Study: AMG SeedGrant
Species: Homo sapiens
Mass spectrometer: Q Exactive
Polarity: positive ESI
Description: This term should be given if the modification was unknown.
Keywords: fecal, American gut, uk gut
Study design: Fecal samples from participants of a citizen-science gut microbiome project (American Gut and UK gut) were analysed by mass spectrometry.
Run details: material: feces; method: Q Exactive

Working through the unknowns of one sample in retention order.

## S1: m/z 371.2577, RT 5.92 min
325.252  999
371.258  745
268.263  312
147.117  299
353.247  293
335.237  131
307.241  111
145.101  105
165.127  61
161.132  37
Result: By mass alone: 147.117 C11H15+, 145.101 C11H13+.

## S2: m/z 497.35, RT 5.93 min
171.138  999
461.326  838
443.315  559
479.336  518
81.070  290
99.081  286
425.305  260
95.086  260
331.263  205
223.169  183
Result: By mass alone: 99.081 C6H11O+, 95.086 C7H11+, 81.070 C6H9+.

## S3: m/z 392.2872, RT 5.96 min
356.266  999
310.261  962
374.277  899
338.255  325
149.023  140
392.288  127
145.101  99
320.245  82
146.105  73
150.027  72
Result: Composition C24H39O4+; not identified further. The selected precursor is its M+1 isotope peak.

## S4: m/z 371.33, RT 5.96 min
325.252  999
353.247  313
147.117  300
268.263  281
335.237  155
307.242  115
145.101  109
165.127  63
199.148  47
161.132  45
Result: By mass alone: 147.117 C11H15+, 145.101 C11H13+.

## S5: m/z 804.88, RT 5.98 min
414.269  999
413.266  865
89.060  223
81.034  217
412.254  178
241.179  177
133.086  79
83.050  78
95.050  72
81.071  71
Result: By mass alone: 95.050 C6H7O+, 89.060 C4H9O2+, 83.050 C5H7O+, 81.071 C6H9+, 81.034 C5H5O+. Commonly read as 89.060 (polyethylene glycol unit), though other structures fit.

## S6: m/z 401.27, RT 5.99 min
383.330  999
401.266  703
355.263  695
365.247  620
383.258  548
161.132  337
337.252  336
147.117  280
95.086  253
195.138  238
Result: By mass alone: 161.132 C12H17+, 147.117 C11H15+, 95.086 C7H11+.

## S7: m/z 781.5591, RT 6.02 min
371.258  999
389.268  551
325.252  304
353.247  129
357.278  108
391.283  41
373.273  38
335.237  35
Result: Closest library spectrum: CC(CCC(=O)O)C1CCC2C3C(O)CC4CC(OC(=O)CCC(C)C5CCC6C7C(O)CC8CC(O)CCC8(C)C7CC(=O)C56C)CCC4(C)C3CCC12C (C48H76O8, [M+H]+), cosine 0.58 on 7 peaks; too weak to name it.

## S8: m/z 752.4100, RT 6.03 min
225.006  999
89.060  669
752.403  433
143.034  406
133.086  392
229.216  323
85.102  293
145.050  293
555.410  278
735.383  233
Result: By mass alone: 89.060 C4H9O2+, 85.102 C6H13+. Commonly read as 89.060 (polyethylene glycol unit), though other structures fit.

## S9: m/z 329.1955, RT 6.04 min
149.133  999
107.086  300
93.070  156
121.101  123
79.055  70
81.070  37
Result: By mass alone: 149.133 C11H17+, 121.101 C9H13+, 107.086 C8H11+, 93.070 C7H9+, 79.055 C6H7+.

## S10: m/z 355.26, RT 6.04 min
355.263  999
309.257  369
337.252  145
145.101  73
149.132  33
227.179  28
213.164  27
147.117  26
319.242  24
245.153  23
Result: By mass alone: 149.132 C11H17+, 147.117 C11H15+, 145.101 C11H13+.

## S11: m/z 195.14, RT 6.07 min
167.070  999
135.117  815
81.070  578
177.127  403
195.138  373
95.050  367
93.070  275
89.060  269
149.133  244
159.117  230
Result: By mass alone: 149.133 C11H17+, 95.050 C6H7O+, 93.070 C7H9+, 89.060 C4H9O2+, 81.070 C6H9+. Commonly read as 89.060 (polyethylene glycol unit), though other structures fit.

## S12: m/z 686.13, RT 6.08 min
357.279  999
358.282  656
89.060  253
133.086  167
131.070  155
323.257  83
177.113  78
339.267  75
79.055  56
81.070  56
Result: By mass alone: 89.060 C4H9O2+, 81.070 C6H9+, 79.055 C6H7+. Commonly read as 89.060 (polyethylene glycol unit), though other structures fit.

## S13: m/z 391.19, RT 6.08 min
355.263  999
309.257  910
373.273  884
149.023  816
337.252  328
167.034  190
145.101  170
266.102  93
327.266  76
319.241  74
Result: By mass alone: 145.101 C11H13+.

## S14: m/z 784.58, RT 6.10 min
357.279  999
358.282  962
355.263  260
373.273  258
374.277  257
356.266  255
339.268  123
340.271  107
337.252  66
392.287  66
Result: [M+H]+ of C48H78O8; a weak lead is CC(CCC(=O)O)C1CCC2C3C(O)CC4CC(OC(=O)CCC(C)C5CCC6C7C(O)CC8CC(O)CCC8(C)C7CC(O)C56C)CCC4(C)C3CCC12C or something close to it. The selected precursor is its M+1 isotope peak. Confidence 0.51.

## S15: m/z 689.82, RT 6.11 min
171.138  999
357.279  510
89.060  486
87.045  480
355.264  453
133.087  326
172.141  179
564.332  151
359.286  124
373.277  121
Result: By mass alone: 133.087 C6H13O3+, 89.060 C4H9O2+, 87.045 C4H7O2+. Commonly read as 133.087 (polyethylene glycol unit), 89.060 (polyethylene glycol unit), though other structures fit.

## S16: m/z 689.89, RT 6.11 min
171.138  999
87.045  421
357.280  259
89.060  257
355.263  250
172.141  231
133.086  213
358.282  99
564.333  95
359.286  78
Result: By mass alone: 89.060 C4H9O2+, 87.045 C4H7O2+. Commonly read as 89.060 (polyethylene glycol unit), though other structures fit.

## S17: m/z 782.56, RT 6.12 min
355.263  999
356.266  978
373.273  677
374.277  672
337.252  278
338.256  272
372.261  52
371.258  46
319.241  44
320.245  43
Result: Composition C48H77O8+; not identified further. The selected precursor is its M+1 isotope peak. Confidence 0.93.

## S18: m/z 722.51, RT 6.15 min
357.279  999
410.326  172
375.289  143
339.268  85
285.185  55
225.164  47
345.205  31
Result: No annotation.

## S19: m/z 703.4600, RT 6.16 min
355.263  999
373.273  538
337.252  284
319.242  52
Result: Not annotated.

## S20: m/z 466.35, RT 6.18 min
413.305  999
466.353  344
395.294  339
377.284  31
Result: No annotation.

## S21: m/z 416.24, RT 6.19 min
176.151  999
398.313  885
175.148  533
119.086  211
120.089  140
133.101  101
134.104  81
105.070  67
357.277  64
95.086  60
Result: By mass alone: 133.101 C10H13+, 119.086 C9H11+, 105.070 C8H9+, 95.086 C7H11+.

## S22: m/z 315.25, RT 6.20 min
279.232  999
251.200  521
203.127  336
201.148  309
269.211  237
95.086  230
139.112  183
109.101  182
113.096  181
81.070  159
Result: By mass alone: 113.096 C7H13O+, 109.101 C8H13+, 95.086 C7H11+, 81.070 C6H9+.

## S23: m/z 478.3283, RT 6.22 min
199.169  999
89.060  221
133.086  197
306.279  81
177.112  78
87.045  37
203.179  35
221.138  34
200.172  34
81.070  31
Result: By mass alone: 89.060 C4H9O2+. Commonly read as 89.060 (polyethylene glycol unit), though other structures fit.

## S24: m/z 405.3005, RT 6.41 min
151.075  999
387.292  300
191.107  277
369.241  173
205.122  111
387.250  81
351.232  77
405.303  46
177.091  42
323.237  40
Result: Not annotated.

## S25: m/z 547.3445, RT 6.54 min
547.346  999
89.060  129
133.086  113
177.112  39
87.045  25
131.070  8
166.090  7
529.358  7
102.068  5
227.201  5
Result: By mass alone: 89.060 C4H9O2+, 87.045 C4H7O2+. Commonly read as 89.060 (polyethylene glycol unit), though other structures fit.

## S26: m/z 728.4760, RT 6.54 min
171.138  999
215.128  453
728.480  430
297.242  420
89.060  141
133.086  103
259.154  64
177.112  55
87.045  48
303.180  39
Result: By mass alone: 89.060 C4H9O2+.

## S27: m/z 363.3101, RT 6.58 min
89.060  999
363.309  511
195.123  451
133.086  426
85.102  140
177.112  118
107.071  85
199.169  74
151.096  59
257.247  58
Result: By mass alone: 107.071 C4H11O3+, 89.060 C4H9O2+, 85.102 C6H13+. Commonly read as 89.060 (polyethylene glycol unit), though other structures fit.

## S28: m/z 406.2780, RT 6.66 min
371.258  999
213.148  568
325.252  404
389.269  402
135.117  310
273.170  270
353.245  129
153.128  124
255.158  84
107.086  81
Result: By mass alone: 153.128 C10H17O+, 135.117 C10H15+, 107.086 C8H11+.

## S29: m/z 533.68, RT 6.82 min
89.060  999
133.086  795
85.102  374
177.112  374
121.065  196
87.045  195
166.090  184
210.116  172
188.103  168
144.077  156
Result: By mass alone: 121.065 C8H9O+, 89.060 C4H9O2+, 87.045 C4H7O2+, 85.102 C6H13+. Commonly read as 89.060 (polyethylene glycol unit), though other structures fit.

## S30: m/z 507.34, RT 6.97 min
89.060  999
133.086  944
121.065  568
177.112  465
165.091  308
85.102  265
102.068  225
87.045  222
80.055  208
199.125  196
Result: By mass alone: 121.065 C8H9O+, 89.060 C4H9O2+, 87.045 C4H7O2+, 85.102 C6H13+. Commonly read as 89.060 (polyethylene glycol unit), though other structures fit.
